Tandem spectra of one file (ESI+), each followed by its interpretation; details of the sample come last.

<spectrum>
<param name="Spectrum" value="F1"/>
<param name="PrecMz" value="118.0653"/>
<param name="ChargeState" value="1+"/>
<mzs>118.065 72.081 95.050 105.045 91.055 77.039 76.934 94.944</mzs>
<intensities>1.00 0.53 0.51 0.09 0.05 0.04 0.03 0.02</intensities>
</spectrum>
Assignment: Ion formula probably C8H8N+. A better scan would help confirm this. Retention time: 572 s.

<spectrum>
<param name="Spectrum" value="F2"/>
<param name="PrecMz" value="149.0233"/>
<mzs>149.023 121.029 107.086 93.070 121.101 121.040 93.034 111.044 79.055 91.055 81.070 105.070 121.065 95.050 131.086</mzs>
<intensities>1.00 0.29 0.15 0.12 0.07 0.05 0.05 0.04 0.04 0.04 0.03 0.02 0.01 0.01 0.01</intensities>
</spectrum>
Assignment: Ion formula C8H5O3+; adduct and structure open. Retention time: 573 s.

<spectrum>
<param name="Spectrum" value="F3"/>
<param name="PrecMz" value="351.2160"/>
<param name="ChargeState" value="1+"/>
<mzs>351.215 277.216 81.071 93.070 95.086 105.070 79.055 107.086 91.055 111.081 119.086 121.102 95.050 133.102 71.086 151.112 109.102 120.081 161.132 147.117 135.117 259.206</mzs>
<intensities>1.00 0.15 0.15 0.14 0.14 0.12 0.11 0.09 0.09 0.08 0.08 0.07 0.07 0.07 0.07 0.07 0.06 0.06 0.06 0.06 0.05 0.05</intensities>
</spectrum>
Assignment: Precursor loses C2H2O3 to 277.216. By mass alone: 161.132 C12H17+, 151.112 C10H15O+, 147.117 C11H15+, 135.117 C10H15+, 133.102 C10H13+, 121.102 C9H13+, 120.081 C8H10N+, 119.086 C9H11+, 111.081 C7H11O+, 109.102 C8H13+, 107.086 C8H11+, 105.070 C8H9+, 95.086 C7H11+, 95.050 C6H7O+, 93.070 C7H9+, 91.055 C7H7+. Commonly read as 120.081 (phenylalanine immonium), 91.055 (benzyl or tropylium), though other structures fit. No confident formula. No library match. Retention time: 573 s.

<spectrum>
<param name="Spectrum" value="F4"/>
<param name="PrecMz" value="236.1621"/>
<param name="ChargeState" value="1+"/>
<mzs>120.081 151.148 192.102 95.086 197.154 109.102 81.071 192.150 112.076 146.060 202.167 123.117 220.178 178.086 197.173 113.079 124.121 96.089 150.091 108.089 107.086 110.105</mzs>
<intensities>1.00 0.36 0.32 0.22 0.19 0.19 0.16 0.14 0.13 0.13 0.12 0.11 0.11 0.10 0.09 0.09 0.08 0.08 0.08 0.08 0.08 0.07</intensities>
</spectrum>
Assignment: Ion C12H23NNaO2+, likely [M+Na]+ of C12H23NO2; structure open. This ion alone may not settle the call. (p = 0.85). Retention time: 574 s.
Fragment ions: 81.071 C6H9+; 95.086 C7H11+; 107.086 C8H11+; 109.102 C8H13+; 112.076 C6H10NO+; 120.081 C8H10N+; 123.117 C9H15+; 151.148 C11H19+; 197.154 C12H21O2+

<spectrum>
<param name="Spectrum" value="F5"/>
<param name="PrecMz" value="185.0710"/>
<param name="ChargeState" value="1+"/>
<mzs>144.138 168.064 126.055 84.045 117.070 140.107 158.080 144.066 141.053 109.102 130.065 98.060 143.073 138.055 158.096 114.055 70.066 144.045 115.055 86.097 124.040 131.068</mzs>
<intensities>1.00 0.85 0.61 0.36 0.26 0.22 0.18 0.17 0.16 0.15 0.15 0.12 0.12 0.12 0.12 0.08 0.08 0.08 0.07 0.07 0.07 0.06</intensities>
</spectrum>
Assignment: By mass alone: 130.065 C9H8N+, 117.070 C9H9+, 115.055 C9H7+, 109.102 C8H13+, 84.045 C4H6NO+. Commonly read as 84.045 (glutamate or glutamine fragment), though other structures fit. No confident formula. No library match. Retention time: 575 s.

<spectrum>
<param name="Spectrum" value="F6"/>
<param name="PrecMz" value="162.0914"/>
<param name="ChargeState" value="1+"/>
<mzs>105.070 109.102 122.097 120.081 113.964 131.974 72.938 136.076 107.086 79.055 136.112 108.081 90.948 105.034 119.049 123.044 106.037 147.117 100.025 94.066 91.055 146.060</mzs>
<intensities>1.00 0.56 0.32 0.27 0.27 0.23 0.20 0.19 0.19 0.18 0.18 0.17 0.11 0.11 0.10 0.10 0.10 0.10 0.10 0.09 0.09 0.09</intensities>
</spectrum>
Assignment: Ion formula probably C10H12NO+. (p = 0.78). Retention time: 576 s.
Fragment ions: 79.055 C6H7+; 91.055 C7H7+; 94.066 C6H8N+; 105.034 C7H5O+; 105.070 C8H9+; 107.086 C8H11+; 108.081 C7H10N+; 119.049 C8H7O+; 120.081 C8H10N+; 136.076 C8H10NO+; 146.060 C9H8NO+

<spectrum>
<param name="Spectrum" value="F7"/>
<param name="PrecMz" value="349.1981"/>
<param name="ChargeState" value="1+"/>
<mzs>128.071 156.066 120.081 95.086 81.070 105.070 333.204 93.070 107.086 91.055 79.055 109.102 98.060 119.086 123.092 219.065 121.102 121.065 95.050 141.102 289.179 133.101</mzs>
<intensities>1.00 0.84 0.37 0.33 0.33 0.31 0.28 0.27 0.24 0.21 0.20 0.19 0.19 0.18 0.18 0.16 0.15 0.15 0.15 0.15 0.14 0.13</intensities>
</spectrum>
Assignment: Precursor loses C2H4O2 to 289.179. By mass alone: 156.066 C7H10NO3+, 133.101 C10H13+, 128.071 C6H10NO2+, 123.092 C7H11N2+, 121.102 C9H13+, 121.065 C8H9O+, 120.081 C8H10N+, 119.086 C9H11+, 109.102 C8H13+, 107.086 C8H11+, 105.070 C8H9+, 98.060 C5H8NO+, 95.086 C7H11+, 95.050 C6H7O+, 93.070 C7H9+, 91.055 C7H7+, 81.070 C6H9+, 79.055 C6H7+. Commonly read as 120.081 (phenylalanine immonium), 91.055 (benzyl or tropylium), though other structures fit. Formula candidates: C16H25N6O3+ (92% of fragment height). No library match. Retention time: 577 s.

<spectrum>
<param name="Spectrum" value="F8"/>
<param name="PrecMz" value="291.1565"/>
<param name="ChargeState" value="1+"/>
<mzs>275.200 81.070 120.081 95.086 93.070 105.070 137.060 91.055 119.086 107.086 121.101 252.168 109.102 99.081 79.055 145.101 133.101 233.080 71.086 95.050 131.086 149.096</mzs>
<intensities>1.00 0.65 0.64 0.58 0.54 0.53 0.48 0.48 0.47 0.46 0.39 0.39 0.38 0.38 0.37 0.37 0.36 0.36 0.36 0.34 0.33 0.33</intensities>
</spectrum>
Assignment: By mass alone: 149.096 C10H13O+, 133.101 C10H13+, 121.101 C9H13+, 120.081 C8H10N+, 119.086 C9H11+, 109.102 C8H13+, 107.086 C8H11+, 105.070 C8H9+, 99.081 C6H11O+, 95.086 C7H11+, 95.050 C6H7O+, 93.070 C7H9+, 91.055 C7H7+, 81.070 C6H9+, 79.055 C6H7+. Commonly read as 120.081 (phenylalanine immonium), 91.055 (benzyl or tropylium), though other structures fit. No confident formula. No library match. Retention time: 578 s.

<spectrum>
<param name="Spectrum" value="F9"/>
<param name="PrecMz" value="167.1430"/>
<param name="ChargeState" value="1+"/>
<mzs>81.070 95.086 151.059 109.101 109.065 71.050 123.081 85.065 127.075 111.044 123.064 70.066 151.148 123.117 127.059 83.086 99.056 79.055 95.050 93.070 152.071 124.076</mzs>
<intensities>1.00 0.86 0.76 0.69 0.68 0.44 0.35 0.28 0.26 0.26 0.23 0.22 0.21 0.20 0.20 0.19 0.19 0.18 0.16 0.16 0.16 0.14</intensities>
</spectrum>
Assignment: By mass alone: 151.148 C11H19+, 123.117 C9H15+, 123.081 C8H11O+, 109.101 C8H13+, 109.065 C7H9O+, 95.086 C7H11+, 95.050 C6H7O+, 93.070 C7H9+, 85.065 C5H9O+, 83.086 C6H11+, 81.070 C6H9+, 79.055 C6H7+. No confident formula. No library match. Retention time: 578 s.

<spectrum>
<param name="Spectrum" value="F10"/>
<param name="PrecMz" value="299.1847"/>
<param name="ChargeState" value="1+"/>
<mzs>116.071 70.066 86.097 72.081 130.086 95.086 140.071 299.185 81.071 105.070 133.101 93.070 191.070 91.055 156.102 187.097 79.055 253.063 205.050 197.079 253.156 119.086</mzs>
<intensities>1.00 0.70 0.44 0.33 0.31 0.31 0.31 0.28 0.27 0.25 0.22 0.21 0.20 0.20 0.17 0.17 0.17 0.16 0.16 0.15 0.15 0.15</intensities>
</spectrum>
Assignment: By mass alone: 133.101 C10H13+, 119.086 C9H11+, 105.070 C8H9+, 95.086 C7H11+, 93.070 C7H9+, 91.055 C7H7+, 86.097 C5H12N+, 79.055 C6H7+. Commonly read as 91.055 (benzyl or tropylium), 86.097 (leucine or isoleucine immonium), though other structures fit. No confident formula. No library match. Retention time: 579 s.

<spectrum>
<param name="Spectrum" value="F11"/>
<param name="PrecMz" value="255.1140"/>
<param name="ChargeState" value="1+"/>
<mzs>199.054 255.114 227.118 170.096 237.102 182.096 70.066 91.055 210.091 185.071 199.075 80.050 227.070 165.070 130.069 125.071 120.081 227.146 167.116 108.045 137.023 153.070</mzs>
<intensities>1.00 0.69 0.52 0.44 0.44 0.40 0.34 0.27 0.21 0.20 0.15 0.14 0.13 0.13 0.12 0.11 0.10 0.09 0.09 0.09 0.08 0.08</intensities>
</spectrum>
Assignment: Ion formula probably C15H15N2O2+. (p = 0.77). Retention time: 579 s.
Fragment ions: 70.066 C4H8N+; 80.050 C5H6N+; 91.055 C7H7+; 108.045 C6H6NO+; 120.081 C8H10N+; 125.071 C6H9N2O+; 153.070 C12H9+; 165.070 C13H9+; 170.096 C12H12N+; 182.096 C13H12N+; 185.071 C11H9N2O+; 199.075 C13H11O2+; 210.091 C14H12NO+; 227.118 C14H15N2O+; 237.102 C15H13N2O+; 255.114 precursor

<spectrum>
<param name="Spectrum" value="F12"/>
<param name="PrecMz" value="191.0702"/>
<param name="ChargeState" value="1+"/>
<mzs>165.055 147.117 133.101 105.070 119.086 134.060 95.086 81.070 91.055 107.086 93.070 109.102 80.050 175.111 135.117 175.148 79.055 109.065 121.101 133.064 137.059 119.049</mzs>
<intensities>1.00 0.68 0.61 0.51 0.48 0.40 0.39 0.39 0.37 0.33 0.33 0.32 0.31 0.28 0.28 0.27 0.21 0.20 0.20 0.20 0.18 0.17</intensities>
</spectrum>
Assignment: Ion formula C11H11O3+; adduct and structure open. May be an in-source fragment. Retention time: 580 s.

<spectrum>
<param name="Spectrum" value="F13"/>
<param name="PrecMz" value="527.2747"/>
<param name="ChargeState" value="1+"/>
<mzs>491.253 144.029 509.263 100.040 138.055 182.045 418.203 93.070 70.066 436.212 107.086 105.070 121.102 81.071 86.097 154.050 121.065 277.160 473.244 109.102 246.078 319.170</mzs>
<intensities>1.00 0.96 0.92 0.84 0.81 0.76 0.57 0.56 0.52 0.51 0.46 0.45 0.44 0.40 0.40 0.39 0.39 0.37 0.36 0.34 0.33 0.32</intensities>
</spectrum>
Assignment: Precursor loses 2 H2O to 491.253, 3 H2O to 473.244, C3H9NO2 to 436.212. By mass alone: 154.050 C7H8NO3+, 144.029 C5H6NO4+, 138.055 C7H8NO2+, 121.102 C9H13+, 121.065 C8H9O+, 109.102 C8H13+, 105.070 C8H9+, 100.040 C4H6NO2+, 93.070 C7H9+. No confident formula. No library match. Retention time: 580 s.

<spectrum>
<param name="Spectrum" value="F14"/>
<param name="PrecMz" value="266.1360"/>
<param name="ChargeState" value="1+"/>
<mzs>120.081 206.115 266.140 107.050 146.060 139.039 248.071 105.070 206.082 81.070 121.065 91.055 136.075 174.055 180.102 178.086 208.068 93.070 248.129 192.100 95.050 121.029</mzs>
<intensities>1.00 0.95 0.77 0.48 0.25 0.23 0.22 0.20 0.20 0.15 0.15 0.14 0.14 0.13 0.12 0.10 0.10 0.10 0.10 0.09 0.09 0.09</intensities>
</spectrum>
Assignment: Precursor loses C2H4O2 to 206.115. By mass alone: 95.050 C6H7O+, 93.070 C7H9+, 81.070 C6H9+. Formula candidates: C12H21NNaO4+ (76% of fragment height). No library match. Retention time: 581 s.

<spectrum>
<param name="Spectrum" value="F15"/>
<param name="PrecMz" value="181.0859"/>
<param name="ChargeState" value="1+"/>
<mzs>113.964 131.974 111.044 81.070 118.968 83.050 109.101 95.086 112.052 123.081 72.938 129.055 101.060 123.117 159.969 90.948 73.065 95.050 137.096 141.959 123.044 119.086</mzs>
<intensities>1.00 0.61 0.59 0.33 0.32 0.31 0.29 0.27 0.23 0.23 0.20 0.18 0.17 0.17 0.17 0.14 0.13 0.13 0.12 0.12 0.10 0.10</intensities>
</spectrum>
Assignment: Ion formula probably C10H13O3+. (p = 0.78). Retention time: 581 s.
Fragment ions: 73.065 C4H9O+; 81.070 C6H9+; 83.050 C5H7O+; 95.050 C6H7O+; 95.086 C7H11+; 101.060 C5H9O2+; 109.101 C8H13+; 111.044 C6H7O2+; 119.086 C9H11+; 123.044 C7H7O2+; 123.081 C8H11O+; 129.055 C6H9O3+; 137.096 C9H13O+

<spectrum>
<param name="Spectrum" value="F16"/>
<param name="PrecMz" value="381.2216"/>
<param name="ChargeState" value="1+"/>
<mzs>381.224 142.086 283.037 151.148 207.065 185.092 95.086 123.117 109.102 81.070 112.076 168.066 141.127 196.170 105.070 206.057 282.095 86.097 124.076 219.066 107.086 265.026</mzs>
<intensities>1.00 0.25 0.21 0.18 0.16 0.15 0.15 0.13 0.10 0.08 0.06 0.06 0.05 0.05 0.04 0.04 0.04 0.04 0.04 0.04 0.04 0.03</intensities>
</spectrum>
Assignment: By mass alone: 168.066 C8H10NO3+, 151.148 C11H19+, 142.086 C7H12NO2+, 141.127 C9H17O+, 124.076 C7H10NO+, 123.117 C9H15+, 112.076 C6H10NO+, 109.102 C8H13+, 107.086 C8H11+, 105.070 C8H9+, 95.086 C7H11+, 86.097 C5H12N+, 81.070 C6H9+. No confident formula. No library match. Retention time: 583 s.

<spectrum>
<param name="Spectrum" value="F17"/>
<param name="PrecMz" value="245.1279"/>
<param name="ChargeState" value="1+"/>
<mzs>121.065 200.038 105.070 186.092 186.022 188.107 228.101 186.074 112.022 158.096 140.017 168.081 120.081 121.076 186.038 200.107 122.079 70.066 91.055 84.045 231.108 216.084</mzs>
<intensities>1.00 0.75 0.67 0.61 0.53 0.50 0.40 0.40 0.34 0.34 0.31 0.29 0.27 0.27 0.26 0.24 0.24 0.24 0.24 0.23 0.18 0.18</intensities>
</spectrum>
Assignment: Ion C14H17N2O2+, likely [M+H]+ of C14H16N2O2; structure open. A better scan would help confirm this. (p = 0.83). Retention time: 583 s.
Fragment ions: 70.066 C4H8N+; 84.045 C4H6NO+; 91.055 C7H7+; 105.070 C8H9+; 120.081 C8H10N+; 121.065 C8H9O+; 121.076 C7H9N2+; 158.096 C11H12N+; 168.081 C12H10N+; 186.092 C12H12NO+; 188.107 C12H14NO+; 200.107 C13H14NO+

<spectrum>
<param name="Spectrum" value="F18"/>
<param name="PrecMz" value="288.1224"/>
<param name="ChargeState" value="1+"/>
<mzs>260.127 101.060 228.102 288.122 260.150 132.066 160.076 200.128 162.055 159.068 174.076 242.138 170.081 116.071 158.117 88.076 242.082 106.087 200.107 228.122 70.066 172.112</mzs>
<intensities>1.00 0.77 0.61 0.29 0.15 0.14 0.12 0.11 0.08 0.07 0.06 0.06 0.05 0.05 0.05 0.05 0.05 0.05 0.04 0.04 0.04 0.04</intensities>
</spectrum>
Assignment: Ion formula C16H18NO4+; adduct and structure open. (p = 0.99). Retention time: 585 s.
Fragment ions: 70.066 C4H8N+; 88.076 C4H10NO+; 101.060 C5H9O2+; 106.087 C4H12NO2+; 116.071 C5H10NO2+; 132.066 C5H10NO3+; 160.076 C10H10NO+; 162.055 C9H8NO2+; 170.081 C8H12NO3+; 174.076 C7H12NO4+; 200.107 C13H14NO+; 228.102 C14H14NO2+; 242.082 C14H12NO3+; 288.122 precursor

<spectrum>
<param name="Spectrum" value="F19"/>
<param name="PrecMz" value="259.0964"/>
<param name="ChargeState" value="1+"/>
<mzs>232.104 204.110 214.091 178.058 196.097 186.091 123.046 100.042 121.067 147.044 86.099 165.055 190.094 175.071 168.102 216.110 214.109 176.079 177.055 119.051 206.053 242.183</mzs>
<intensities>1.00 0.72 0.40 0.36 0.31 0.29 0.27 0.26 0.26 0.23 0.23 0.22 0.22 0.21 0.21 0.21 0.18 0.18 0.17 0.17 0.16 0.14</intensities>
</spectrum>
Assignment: Ion formula C15H15O4+; adduct and structure open. A better scan would help confirm this. Much of the strong signal is not assigned to this ion. Retention time: 586 s.

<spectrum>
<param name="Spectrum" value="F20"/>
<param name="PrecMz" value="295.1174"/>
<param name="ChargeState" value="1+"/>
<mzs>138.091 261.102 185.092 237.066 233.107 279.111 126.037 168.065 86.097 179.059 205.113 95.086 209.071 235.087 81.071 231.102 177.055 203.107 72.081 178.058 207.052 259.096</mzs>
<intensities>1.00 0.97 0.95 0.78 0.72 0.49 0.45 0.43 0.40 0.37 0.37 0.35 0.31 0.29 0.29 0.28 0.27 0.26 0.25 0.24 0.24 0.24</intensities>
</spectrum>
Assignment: Likely calcium adduct ion: CaC10H22N3O3Na+. (p = 0.52). Retention time: 586 s.

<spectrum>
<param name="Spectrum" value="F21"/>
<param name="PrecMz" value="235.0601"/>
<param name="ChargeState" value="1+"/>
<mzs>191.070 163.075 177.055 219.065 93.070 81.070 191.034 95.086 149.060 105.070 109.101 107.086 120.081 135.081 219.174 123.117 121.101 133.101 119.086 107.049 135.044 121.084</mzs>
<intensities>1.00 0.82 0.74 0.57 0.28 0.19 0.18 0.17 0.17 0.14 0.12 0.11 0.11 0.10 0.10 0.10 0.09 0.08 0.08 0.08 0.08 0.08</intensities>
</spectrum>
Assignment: Precursor loses CO2 to 191.070, C3H2O3 to 149.060. Formula candidates: C12H11O5+ (79% of fragment height); C10H13F2O2S+ (90% of fragment height). Top candidate: [M+H]+ of C12H10O5. Assuming C12H11O5+: peaks explained: 191.070 C11H11O3+, 191.034 C10H7O4+, 177.055 C10H9O3+, 163.075 C10H11O2+, 149.060 C9H9O2+, 135.081 C9H11O+, 135.044 C8H7O2+, 119.086 C9H11+, 107.049 C7H7O+, 105.070 C8H9+. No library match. Retention time: 587 s.

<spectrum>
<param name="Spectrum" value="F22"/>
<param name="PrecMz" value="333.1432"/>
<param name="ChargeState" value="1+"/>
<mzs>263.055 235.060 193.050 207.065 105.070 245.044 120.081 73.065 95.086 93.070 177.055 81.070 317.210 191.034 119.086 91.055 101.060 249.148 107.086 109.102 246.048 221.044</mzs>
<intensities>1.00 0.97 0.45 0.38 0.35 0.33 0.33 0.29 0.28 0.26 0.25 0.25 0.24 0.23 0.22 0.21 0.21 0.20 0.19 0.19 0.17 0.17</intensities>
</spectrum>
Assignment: By mass alone: 120.081 C8H10N+, 119.086 C9H11+, 109.102 C8H13+, 107.086 C8H11+, 105.070 C8H9+, 101.060 C5H9O2+, 95.086 C7H11+, 93.070 C7H9+, 91.055 C7H7+, 81.070 C6H9+. Commonly read as 120.081 (phenylalanine immonium), 91.055 (benzyl or tropylium), though other structures fit. No confident formula. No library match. Retention time: 587 s.

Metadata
Acquired on: Q Exactive
Medium: YMS
Extract: methanol
Run type: medium control
Project: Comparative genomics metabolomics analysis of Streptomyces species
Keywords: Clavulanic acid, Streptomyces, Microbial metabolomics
